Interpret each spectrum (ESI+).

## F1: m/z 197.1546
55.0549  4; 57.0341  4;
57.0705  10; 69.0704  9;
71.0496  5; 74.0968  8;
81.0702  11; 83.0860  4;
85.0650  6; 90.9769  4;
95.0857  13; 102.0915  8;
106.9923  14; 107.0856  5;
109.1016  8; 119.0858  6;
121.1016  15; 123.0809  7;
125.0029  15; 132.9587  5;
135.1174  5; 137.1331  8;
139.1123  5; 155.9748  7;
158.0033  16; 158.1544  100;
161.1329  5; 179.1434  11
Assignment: Likely formula C12H20O2 ([M+H]+, ion C12H21O2+). Much of the strong signal is not assigned to this ion. Retention 234 s.

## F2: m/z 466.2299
58.0801  2; 64.9780  3;
69.0340  100 = C4H5O+; 70.0374  3;
73.0538  2; 87.0443  19 = C4H7O2+;
88.0477  3; 89.0601  3;
97.0652  3; 121.9565  2;
133.0866  3; 152.0138  2;
155.0707  24 = C8H11O3+; 156.0738  4;
160.1567  2; 173.0814  6 = C8H13O4+;
191.0922  6 = C8H15O5+; 194.9365  3;
207.9331  3; 259.1183  8 = C12H19O6+;
277.1296  4; 309.3431  3;
354.6853  3; 409.6927  4;
411.2692  3; 454.9950  3
Assignment: Tentatively CC(O)CC(=O)OC(C)CC(=O)OC(C)CC(=O)OC(C)CC(=O)OC(C)CC(=O)O (C20H32O11, [M+NH4]+). Class: Carboxylic acids and derivatives. Retention 227 s.
Candidates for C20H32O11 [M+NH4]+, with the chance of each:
CC(O)CC(=O)OC(C)CC(=O)OC(C)CC(=O)OC(C)CC(=O)OC(C)CC(=O)O: 0.65
something else: 0.35

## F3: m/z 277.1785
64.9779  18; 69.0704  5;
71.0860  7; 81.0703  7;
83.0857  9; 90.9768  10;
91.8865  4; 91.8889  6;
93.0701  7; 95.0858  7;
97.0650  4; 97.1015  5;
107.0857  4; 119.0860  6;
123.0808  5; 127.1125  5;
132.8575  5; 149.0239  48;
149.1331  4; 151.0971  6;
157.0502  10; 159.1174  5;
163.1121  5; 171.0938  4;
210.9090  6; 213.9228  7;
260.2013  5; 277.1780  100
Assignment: Fragments with one fitting formula: 159.1174 C12H15+, 149.1331 C11H17+, 127.1125 C8H15O+, 123.0808 C8H11O+, 119.0860 C9H11+, 107.0857 C8H11+, 97.1015 C7H13+, 97.0650 C6H9O+, 95.0858 C7H11+, 93.0701 C7H9+, 83.0857 C6H11+, 81.0703 C6H9+, 71.0860 C5H11+, 69.0704 C5H9+. Formula: undetermined. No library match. Retention 243 s.

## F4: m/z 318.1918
55.0548  6 = C4H7+; 59.0497  5 = C3H7O+;
67.0547  8 = C5H7+; 69.0451  5;
69.0704  11 = C5H9+; 71.0860  6 = C5H11+;
74.0969  10 = C4H12N+; 81.0702  12 = C6H9+;
83.0858  6 = C6H11+; 91.0545  9 = C7H7+;
95.0493  8 = C6H7O+; 95.0858  10 = C7H11+;
97.0651  17 = C6H9O+; 99.0443  5 = C5H7O2+;
99.0808  6 = C6H11O+; 101.0600  5 = C5H9O2+;
109.1016  8 = C8H13+; 111.0809  7 = C7H11O+;
113.0600  16 = C6H9O2+; 121.1017  7 = C9H13+ loss of C6H15NO6;
123.0807  11 = C8H11O+ loss of C7H17NO5; 133.1016  4 = C10H13+ loss of C5H15NO6;
226.2168  5; 237.1851  7;
238.8259  4; 250.1782  100;
251.1815  22; 265.1808  5
Assignment: Tentative composition C15H28NO6+. Retention 247 s.

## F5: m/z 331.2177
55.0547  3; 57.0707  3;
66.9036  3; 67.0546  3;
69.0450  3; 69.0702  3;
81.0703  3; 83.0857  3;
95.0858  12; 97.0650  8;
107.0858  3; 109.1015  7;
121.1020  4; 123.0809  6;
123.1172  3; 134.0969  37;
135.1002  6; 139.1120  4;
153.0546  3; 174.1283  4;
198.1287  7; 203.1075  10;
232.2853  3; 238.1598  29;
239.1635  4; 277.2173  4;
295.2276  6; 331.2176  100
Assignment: Fragments with one fitting formula: 174.1283 C12H16N+, 134.0969 C9H12N+, 123.1172 C9H15+, 123.0809 C8H11O+, 121.1020 C9H13+, 109.1015 C8H13+, 107.0858 C8H11+, 97.0650 C6H9O+, 95.0858 C7H11+, 83.0857 C6H11+, 81.0703 C6H9+, 69.0702 C5H9+, 69.0450 C3H5N2+, 67.0546 C5H7+, 57.0707 C4H9+, 55.0547 C4H7+. Ranked ion formulas (unconfirmed): C23H27N2+ (score 0.23, explains 63%). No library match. Retention 242 s.

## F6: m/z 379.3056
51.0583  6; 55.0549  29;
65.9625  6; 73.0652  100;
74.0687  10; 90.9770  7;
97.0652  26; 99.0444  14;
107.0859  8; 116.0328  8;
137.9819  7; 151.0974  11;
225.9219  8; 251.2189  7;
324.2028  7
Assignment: Ranked ion formulas (unconfirmed): C20H43O6+ (score 0.70, explains 56%). The first would be C20H42O6 as [M+H]+. Assuming C20H43O6+: fragment formulas: 151.0974 C6H15O4+, 107.0859 C8H11+, 99.0444 C5H7O2+, 97.0652 C6H9O+, 73.0652 C4H9O+, 55.0549 C4H7+. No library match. Retention 224 s.

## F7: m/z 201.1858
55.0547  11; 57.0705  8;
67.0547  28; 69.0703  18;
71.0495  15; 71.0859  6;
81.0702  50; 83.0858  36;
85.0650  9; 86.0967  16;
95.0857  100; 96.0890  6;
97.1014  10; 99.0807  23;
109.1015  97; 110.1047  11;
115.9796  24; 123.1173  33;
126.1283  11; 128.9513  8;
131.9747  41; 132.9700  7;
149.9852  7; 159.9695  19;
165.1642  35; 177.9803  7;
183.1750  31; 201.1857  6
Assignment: Mass differences fit H2O to 183.1750, 2 H2O to 165.1642. Fragments with one fitting formula: 126.1283 C8H16N+, 99.0807 C6H11O+, 97.1014 C7H13+, 85.0650 C5H9O+, 83.0858 C6H11+, 71.0859 C5H11+, 71.0495 C4H7O+, 69.0703 C5H9+, 57.0705 C4H9+, 55.0547 C4H7+. Formula: undetermined. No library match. Retention 252 s.

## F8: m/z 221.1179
58.0658  31; 69.0704  23 = C5H9+ loss of C8H8O3;
71.0497  26 = C4H7O+ loss of C9H10O2; 81.0703  34 = C6H9+ loss of C7H8O3;
87.0443  100 = C4H7O2+ loss of C9H10O; 90.9768  79;
95.0495  19 = C6H7O+ loss of C7H10O2; 95.0860  31 = C7H11+ loss of C6H6O3;
96.9721  16; 99.0443  89 = C5H7O2+ loss of C8H10O;
107.0860  22 = C8H11+ loss of C5H6O3; 109.1018  12 = C8H13+ loss of C5H4O3;
111.0809  12 = C7H11O+ loss of C6H6O2; 111.9688  20;
112.9672  11; 119.0498  22 = C8H7O+ loss of C5H10O2;
119.0860  17 = C9H11+ loss of C4H6O3; 121.1015  16 = C9H13+ loss of C4H4O3;
123.0810  16 = C8H11O+ loss of C5H6O2; 126.1286  16;
133.1018  15 = C10H13+ loss of C3H4O3; 139.9640  22;
140.9624  18; 149.0241  30 = C8H5O3+ loss of C5H12;
149.0608  11 = C9H9O2+ loss of C4H8O; 178.1234  21;
187.1492  12; 203.1437  12
Assignment: Tentative composition C13H17O3+. Retention 228 s.

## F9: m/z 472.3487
58.9869  6; 64.9779  96;
66.0892  5; 69.0705  7 = C5H9+;
85.1015  47 = C6H13+; 89.0600  100 = C4H9O2+;
90.9770  8; 105.0327  6;
109.0651  8 = C7H9O+; 117.0913  11 = C6H13O2+;
126.1287  12; 133.0866  27 = C6H13O3+;
173.1543  11 = C10H21O2+; 177.1131  8 = C8H17O4+;
200.9532  86; 235.1603  8;
250.1784  10; 312.9502  8;
399.8441  8; 423.8224  7
Assignment: Tentative composition C22H50NO9+. This spectrum alone may not be enough to confirm it. Retention 247 s.
Candidates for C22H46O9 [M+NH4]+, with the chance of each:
CCCCCCOCCOCCOCCOCCOCCOCCOCCOCCO: 0.08
CCC(C)CCOCCOCCOCCOCCOCCOCCOCCOCCO: 0.04
something else: 0.88

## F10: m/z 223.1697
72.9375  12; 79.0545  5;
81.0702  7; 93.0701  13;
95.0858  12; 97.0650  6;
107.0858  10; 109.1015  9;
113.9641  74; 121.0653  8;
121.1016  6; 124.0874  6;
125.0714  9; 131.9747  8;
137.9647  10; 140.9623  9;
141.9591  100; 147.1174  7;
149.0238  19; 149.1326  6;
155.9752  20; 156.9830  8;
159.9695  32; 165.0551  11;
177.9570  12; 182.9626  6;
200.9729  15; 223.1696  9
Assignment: Likely formula C14H22O2 ([M+H]+, ion C14H23O2+). Much of the strong signal is not assigned to this ion. Retention 231 s.

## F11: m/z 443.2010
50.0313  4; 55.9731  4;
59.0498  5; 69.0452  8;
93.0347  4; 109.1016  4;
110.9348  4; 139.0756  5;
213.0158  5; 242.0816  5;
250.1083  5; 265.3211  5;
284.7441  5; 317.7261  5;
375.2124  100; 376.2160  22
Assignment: Ranked ion formulas (unconfirmed): C24H31N2O4S+ (score 0.64, explains 63%). The first would be C24H30N2O4S as [M+H]+. Assuming C24H31N2O4S+: peaks explained: 250.1083 C13H16NO4+, 242.0816 C14H12NO3+, 139.0756 C8H11O2+, 109.1016 C8H13+, 69.0452 C3H5N2+, 59.0498 C3H7O+. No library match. Retention 249 s.

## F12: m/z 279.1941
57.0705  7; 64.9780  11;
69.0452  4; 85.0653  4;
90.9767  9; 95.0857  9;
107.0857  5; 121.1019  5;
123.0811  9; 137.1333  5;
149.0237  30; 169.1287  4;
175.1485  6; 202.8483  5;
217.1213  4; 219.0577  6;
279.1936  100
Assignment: Fragments with one fitting formula: 137.1333 C10H17+, 123.0811 C8H11O+, 107.0857 C8H11+, 95.0857 C7H11+, 85.0653 C5H9O+, 69.0452 C3H5N2+, 57.0705 C4H9+. Formula: undetermined. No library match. Retention 225 s.

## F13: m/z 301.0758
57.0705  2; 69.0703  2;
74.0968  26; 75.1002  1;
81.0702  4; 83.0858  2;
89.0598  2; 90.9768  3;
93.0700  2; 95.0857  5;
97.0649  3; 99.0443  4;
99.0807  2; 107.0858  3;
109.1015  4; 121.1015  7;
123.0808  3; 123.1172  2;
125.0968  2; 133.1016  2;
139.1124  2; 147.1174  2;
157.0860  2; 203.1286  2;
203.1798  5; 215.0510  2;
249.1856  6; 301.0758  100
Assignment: Tentative composition C18H15NaOP+. This ion alone may not settle the call. Retention 251 s.

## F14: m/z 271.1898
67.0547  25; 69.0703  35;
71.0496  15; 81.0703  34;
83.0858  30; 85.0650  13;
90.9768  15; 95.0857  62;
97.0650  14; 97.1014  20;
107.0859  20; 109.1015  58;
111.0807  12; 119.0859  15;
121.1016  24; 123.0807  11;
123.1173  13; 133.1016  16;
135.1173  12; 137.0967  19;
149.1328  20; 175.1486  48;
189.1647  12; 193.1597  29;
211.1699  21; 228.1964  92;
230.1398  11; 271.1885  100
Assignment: Fragments with one fitting formula: 149.1328 C11H17+, 137.0967 C9H13O+, 135.1173 C10H15+, 123.1173 C9H15+, 123.0807 C8H11O+, 121.1016 C9H13+, 111.0807 C7H11O+, 109.1015 C8H13+, 107.0859 C8H11+, 97.1014 C7H13+, 97.0650 C6H9O+, 95.0857 C7H11+, 85.0650 C5H9O+, 83.0858 C6H11+, 81.0703 C6H9+, 71.0496 C4H7O+, 69.0703 C5H9+, 67.0547 C5H7+. Formula: undetermined. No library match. Retention 239 s.

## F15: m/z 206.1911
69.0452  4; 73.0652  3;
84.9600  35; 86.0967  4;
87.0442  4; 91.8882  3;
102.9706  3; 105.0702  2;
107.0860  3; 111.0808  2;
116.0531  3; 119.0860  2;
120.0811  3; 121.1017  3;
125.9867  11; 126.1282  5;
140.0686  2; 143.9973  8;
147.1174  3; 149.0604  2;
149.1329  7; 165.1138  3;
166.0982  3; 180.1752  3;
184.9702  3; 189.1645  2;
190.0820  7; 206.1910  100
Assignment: Fragments with one fitting formula: 149.1329 C11H17+, 147.1174 C11H15+, 126.1282 C8H16N+, 121.1017 C9H13+, 120.0811 C8H10N+, 119.0860 C9H11+, 107.0860 C8H11+, 105.0702 C8H9+, 86.0967 C5H12N+. Formula: undetermined. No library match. Retention 228 s.

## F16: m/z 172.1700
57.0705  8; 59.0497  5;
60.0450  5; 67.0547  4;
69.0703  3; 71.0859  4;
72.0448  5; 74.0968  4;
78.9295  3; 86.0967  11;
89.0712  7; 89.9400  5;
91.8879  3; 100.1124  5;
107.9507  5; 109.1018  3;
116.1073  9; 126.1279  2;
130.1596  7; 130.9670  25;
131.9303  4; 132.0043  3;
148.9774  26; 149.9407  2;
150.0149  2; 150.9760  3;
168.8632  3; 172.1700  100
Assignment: Composition C10H22NO+; not identified further. A better scan would help confirm this. Retention 238 s.

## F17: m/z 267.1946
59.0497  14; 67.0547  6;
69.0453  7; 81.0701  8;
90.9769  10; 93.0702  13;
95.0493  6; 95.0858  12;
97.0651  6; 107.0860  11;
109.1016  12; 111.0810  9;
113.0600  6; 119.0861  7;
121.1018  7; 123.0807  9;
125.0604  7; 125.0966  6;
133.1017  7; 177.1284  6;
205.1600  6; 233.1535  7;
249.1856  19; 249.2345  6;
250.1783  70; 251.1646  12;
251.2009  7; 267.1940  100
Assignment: Fragments with one fitting formula: 133.1017 C10H13+, 125.0966 C8H13O+, 125.0604 C7H9O2+, 123.0807 C8H11O+, 121.1018 C9H13+, 119.0861 C9H11+, 113.0600 C6H9O2+, 111.0810 C7H11O+, 109.1016 C8H13+, 107.0860 C8H11+, 97.0651 C6H9O+, 95.0858 C7H11+, 95.0493 C6H7O+, 93.0702 C7H9+, 81.0701 C6H9+, 67.0547 C5H7+, 59.0497 C3H7O+. Formula: undetermined. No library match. Retention 236 s.

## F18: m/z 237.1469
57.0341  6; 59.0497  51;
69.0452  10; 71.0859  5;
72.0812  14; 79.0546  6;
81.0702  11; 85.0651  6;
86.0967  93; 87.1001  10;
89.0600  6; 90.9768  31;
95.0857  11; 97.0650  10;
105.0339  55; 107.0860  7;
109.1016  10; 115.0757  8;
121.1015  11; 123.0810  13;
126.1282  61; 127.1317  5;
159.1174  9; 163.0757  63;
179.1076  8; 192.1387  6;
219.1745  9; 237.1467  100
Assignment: Fragments with one fitting formula: 126.1282 C8H16N+, 121.1015 C9H13+, 115.0757 C6H11O2+, 109.1016 C8H13+, 97.0650 C6H9O+, 95.0857 C7H11+, 89.0600 C4H9O2+, 86.0967 C5H12N+, 85.0651 C5H9O+, 81.0702 C6H9+, 79.0546 C6H7+, 72.0812 C4H10N+, 71.0859 C5H11+, 59.0497 C3H7O+, 57.0341 C3H5O+. Commonly read as 86.0967 (leucine or isoleucine immonium), though other structures fit. Formula: undetermined. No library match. Retention 234 s.

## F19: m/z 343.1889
55.0549  57 = C4H7+; 57.0705  100 = C4H9+;
59.0497  9 = C3H7O+; 69.0704  12 = C5H9+;
81.0702  14 = C6H9+; 83.0858  46 = C6H11+;
89.0599  18 = C4H9O2+; 95.0161  24;
95.0857  23 = C7H11+; 97.0651  12 = C6H9O+;
97.1015  10 = C7H13+; 98.9844  52 = H4O4P+;
99.0807  11 = C6H11O+; 101.0964  34 = C6H13O+;
107.0859  9 = C8H11+; 109.0651  12 = C7H9O+;
109.1017  18 = C8H13+; 123.0808  20 = C8H11O+;
125.0004  25 = C2H6O4P+; 139.0763  9 = C8H11O2+;
143.0108  73 = C2H8O5P+; 169.0871  10 = C9H13O3+ loss of C5H19O4P;
199.0739  15 = C6H16O5P+ loss of C8H16O2; 243.0999  65 = C8H20O6P+ loss of C6H12O;
291.1961  15; 309.2071  11;
325.2565  13; 343.1894  13 = precursor
Assignment: Likely formula C14H31O7P ([M+H]+, ion C14H32O7P+). Retention 248 s.
Candidates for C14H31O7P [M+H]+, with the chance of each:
bis(2-butoxyethyl) 2-hydroxyethyl phosphate, CCCCOCCOP(=O)(OCCO)OCCOCCCC: 0.30
CCCCOCCOCCOP(=O)(O)OCCOCCCC (in silico): 0.11
something else: 0.59

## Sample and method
Instrument: Q Exactive
Study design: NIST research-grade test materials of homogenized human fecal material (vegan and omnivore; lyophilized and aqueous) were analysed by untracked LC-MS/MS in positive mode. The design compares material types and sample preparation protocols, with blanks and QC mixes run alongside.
Run type: blank
Method: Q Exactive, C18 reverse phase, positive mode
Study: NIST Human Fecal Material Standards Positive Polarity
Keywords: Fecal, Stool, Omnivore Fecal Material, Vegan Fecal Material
